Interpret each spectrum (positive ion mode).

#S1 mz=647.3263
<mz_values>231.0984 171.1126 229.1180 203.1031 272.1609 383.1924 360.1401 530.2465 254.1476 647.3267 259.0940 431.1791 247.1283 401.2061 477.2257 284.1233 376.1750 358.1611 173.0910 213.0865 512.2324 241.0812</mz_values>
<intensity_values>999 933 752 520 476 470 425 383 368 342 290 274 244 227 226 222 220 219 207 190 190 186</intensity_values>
Candidate ion formulas, none certain: C30H52N2O11P+ (score 0.17, explains 100%); C37H47N2O8+ (score 0.11, explains 100%). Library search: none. Observed at 2.3 min.

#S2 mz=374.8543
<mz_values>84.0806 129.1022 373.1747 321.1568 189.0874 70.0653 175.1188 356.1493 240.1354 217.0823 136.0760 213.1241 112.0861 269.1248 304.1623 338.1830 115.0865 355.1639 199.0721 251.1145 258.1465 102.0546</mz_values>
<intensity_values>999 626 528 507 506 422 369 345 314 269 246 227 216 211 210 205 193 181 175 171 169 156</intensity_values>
Small ions: 115.0865 C5H11N2O+, 102.0546 C4H8NO2+, 84.0806 C5H10N+, 70.0653 C4H8N+. Possible markers: 84.0806 (lysine or pipecolate immonium), 70.0653 (proline immonium). Formula: undetermined. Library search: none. Observed at 2.4 min.

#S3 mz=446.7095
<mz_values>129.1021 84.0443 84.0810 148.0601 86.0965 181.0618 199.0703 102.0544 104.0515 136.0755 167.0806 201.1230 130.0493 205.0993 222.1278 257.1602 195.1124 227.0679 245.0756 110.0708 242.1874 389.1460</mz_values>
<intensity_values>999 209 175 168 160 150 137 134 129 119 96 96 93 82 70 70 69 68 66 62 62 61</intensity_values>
Small ions: 136.0755 C8H10NO+, 130.0493 C5H8NO3+, 102.0544 C4H8NO2+, 86.0965 C5H12N+, 84.0810 C5H10N+, 84.0443 C4H6NO+. Possible markers: 86.0965 (leucine or isoleucine immonium), 84.0810 (lysine or pipecolate immonium), 84.0443 (glutamate or glutamine fragment). Formula: undetermined. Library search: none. Observed at 2.4 min.

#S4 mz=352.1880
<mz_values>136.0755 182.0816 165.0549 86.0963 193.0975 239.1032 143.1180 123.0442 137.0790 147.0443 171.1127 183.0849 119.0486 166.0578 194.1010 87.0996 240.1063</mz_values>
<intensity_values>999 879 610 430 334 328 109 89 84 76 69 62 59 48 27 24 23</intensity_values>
Small ions: 136.0755 C8H10NO+, 86.0963 C5H12N+. Possible markers: 136.0755 (tyrosine immonium), 86.0963 (leucine or isoleucine immonium). Formula: undetermined. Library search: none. Observed at 2.5 min.

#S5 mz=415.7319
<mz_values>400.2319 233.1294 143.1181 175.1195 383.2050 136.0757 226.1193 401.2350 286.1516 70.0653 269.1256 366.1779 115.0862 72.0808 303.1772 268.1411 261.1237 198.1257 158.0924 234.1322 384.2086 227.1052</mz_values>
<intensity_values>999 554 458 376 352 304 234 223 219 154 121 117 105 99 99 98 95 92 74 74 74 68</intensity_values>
Small ions: 136.0757 C8H10NO+, 115.0862 C5H11N2O+, 72.0808 C4H10N+, 70.0653 C4H8N+. Possible markers: 136.0757 (tyrosine immonium), 70.0653 (proline immonium). Formula: undetermined. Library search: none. Observed at 2.5 min.

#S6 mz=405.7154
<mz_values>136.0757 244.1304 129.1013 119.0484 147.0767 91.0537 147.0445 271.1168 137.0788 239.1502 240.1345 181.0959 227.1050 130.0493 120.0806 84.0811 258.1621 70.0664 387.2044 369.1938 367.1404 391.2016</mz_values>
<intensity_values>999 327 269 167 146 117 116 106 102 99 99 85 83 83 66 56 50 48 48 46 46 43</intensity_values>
Small ions: 136.0757 C8H10NO+, 130.0493 C5H8NO3+, 91.0537 C7H7+, 84.0811 C5H10N+. Possible markers: 136.0757 (tyrosine immonium). Formula: undetermined. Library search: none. Observed at 2.5 min.

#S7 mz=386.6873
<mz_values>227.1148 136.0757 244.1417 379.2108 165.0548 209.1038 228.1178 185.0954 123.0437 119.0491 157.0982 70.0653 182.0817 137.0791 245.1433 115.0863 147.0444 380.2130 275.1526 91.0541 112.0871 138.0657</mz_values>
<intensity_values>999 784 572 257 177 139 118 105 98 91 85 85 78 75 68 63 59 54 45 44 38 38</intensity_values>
Small ions: 136.0757 C8H10NO+, 123.0437 C7H7O2+, 115.0863 C5H11N2O+, 70.0653 C4H8N+. Possible markers: 136.0757 (tyrosine immonium). Formula: undetermined. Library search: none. Observed at 2.5 min.

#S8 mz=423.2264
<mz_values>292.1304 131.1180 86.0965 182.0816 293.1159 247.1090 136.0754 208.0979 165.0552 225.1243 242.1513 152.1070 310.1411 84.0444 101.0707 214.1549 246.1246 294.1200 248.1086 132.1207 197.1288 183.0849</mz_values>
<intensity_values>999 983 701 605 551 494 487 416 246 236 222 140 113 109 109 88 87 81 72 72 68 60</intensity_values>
Small ions: 136.0754 C8H10NO+, 131.1180 C6H15N2O+, 101.0707 C4H9N2O+, 86.0965 C5H12N+, 84.0444 C4H6NO+. Possible markers: 136.0754 (tyrosine immonium), 86.0965 (leucine or isoleucine immonium). Candidate ion formulas, none certain: C25H31N2O4+ (score 0.16, explains 91%). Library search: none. Observed at 2.5 min.

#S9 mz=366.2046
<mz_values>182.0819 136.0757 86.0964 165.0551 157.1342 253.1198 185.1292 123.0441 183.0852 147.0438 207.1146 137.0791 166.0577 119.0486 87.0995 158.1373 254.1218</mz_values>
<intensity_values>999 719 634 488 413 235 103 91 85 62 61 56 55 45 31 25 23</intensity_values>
Small ions: 136.0757 C8H10NO+, 123.0441 C7H7O2+, 86.0964 C5H12N+. Possible markers: 136.0757 (tyrosine immonium), 86.0964 (leucine or isoleucine immonium). Formula: undetermined. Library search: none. Observed at 2.6 min.

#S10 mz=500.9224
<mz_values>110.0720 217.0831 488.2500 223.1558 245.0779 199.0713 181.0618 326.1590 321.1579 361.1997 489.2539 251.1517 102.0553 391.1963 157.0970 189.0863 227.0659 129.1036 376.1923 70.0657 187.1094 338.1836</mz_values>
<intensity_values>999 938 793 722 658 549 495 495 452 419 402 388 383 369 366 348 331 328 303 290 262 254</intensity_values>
Small ions: 102.0553 C4H8NO2+, 70.0657 C4H8N+. Possible markers: 70.0657 (proline immonium). Formula: undetermined. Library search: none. Observed at 2.6 min.

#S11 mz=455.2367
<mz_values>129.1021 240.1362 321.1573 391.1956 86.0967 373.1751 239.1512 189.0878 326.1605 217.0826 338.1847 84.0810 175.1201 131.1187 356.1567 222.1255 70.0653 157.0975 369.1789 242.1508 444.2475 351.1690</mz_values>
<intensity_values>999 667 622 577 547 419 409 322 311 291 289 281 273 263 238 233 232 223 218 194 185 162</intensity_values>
Small ions: 86.0967 C5H12N+, 84.0810 C5H10N+, 70.0653 C4H8N+. Possible markers: 86.0967 (leucine or isoleucine immonium), 84.0810 (lysine or pipecolate immonium), 70.0653 (proline immonium). Candidate ion formulas, none certain: C22H35N2O8+ (score 0.08, explains 87%). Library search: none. Observed at 2.6 min.

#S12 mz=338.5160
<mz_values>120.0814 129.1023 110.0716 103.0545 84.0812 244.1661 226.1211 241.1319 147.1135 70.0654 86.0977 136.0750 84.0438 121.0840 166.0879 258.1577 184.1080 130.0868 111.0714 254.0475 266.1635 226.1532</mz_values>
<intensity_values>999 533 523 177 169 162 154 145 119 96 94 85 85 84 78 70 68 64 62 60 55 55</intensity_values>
Small ions: 103.0545 C8H7+, 84.0812 C5H10N+, 84.0438 C4H6NO+, 70.0654 C4H8N+. Possible markers: 84.0812 (lysine or pipecolate immonium). Formula: undetermined. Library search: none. Observed at 2.7 min.

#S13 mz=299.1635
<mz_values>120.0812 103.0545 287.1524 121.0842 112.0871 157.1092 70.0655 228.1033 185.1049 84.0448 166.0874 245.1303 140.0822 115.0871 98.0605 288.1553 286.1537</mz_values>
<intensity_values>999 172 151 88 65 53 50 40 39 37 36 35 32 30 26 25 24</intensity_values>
Small ions: 103.0545 C8H7+, 70.0655 C4H8N+. Formula: undetermined. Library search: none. Observed at 2.7 min.

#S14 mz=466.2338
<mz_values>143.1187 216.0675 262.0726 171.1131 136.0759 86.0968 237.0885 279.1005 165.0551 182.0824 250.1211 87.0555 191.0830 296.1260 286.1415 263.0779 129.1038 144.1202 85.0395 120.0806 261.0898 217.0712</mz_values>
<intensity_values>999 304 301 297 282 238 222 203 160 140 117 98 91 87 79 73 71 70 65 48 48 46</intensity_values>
Small ions: 87.0555 C3H7N2O+, 86.0968 C5H12N+, 85.0395 C3H5N2O+. Possible markers: 86.0968 (leucine or isoleucine immonium). Formula: undetermined. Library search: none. Observed at 2.7 min.

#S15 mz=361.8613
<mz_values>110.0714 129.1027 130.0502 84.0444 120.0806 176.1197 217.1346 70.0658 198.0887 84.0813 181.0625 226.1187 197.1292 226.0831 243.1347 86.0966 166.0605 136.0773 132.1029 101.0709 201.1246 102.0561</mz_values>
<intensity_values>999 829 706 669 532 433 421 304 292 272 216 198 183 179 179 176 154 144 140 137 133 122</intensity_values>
Small ions: 101.0709 C4H9N2O+, 86.0966 C5H12N+, 84.0444 C4H6NO+, 70.0658 C4H8N+. Possible markers: 86.0966 (leucine or isoleucine immonium), 84.0444 (glutamate or glutamine fragment), 70.0658 (proline immonium). Formula: undetermined. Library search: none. Observed at 2.7 min.

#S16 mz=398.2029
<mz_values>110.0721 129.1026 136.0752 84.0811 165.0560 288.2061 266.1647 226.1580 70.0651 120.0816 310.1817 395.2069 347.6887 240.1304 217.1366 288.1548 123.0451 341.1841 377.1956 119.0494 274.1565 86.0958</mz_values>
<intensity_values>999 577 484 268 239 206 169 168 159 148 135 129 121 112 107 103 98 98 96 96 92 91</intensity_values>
Small ions: 136.0752 C8H10NO+, 86.0958 C5H12N+, 84.0811 C5H10N+, 70.0651 C4H8N+. Possible markers: 136.0752 (tyrosine immonium), 84.0811 (lysine or pipecolate immonium), 70.0651 (proline immonium). Formula: undetermined. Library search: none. Observed at 2.7 min.

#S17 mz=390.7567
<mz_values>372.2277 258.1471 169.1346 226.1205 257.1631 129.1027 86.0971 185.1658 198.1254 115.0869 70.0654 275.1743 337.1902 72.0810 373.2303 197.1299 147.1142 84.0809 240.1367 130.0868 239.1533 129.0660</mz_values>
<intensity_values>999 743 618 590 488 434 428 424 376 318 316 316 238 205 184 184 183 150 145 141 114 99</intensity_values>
Small ions: 84.0809 C5H10N+, 72.0810 C4H10N+, 70.0654 C4H8N+. Possible markers: 84.0809 (lysine or pipecolate immonium), 70.0654 (proline immonium). Formula: undetermined. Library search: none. Observed at 2.8 min.

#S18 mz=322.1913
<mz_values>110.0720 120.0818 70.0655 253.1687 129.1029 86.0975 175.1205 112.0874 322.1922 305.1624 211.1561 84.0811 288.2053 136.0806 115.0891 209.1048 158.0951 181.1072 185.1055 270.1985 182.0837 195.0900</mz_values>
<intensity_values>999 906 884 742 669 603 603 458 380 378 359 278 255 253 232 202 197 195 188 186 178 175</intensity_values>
Precursor loses NH3 to 305.1624. Candidate ion formulas, none certain: C17H28N3OS+ (score 0.56, explains 60%). If right, neutral C17H27N3OS, [M+H]+. Under C17H28N3OS+: peaks explained: 288.2053 C17H26N3O+, 253.1687 C17H21N2+, 185.1055 C12H13N2+, 175.1205 C11H15N2+, 158.0951 C11H12N+, 84.0811 C5H10N+, 70.0655 C4H8N+. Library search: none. Observed at 2.9 min.

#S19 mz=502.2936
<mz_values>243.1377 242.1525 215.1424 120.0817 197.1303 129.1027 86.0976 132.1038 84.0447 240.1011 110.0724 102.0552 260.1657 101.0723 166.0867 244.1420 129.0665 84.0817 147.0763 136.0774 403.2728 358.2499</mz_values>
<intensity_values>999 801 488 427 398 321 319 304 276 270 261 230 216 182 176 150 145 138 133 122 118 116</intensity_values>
Small ions: 102.0552 C4H8NO2+, 84.0447 C4H6NO+. Possible markers: 84.0447 (glutamate or glutamine fragment). Formula: undetermined. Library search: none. Observed at 2.9 min.

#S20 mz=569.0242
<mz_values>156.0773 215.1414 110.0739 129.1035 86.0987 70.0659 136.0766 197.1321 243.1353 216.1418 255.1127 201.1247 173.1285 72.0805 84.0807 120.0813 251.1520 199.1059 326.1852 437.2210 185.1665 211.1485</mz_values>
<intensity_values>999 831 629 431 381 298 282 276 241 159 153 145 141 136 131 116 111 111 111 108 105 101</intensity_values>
Small ions: 84.0807 C5H10N+, 72.0805 C4H10N+. Formula: undetermined. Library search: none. Observed at 2.9 min.

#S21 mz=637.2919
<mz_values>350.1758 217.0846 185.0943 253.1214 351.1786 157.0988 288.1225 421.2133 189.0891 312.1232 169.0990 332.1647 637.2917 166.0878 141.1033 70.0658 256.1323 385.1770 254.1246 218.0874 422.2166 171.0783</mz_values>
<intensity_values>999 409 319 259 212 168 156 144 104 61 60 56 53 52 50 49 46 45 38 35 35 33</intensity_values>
Candidate ion formulas, none certain: C31H45N2O12+ (score 0.24, explains 90%). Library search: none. Observed at 3.0 min.

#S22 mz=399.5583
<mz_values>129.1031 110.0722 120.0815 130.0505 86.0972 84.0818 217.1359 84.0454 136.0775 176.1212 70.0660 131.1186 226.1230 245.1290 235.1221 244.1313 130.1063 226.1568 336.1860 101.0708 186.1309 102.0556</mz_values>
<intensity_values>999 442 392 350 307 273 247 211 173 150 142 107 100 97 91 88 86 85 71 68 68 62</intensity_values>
Small ions: 101.0708 C4H9N2O+. Formula: undetermined. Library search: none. Observed at 3.0 min.

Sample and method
Organism or sample type: Mus musculus
MS platform: impact
Study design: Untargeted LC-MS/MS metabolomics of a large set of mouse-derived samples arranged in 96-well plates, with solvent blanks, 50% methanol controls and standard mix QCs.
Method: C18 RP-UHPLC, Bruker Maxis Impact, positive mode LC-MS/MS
Tags: GNPS, Metabolomics, mus musculus
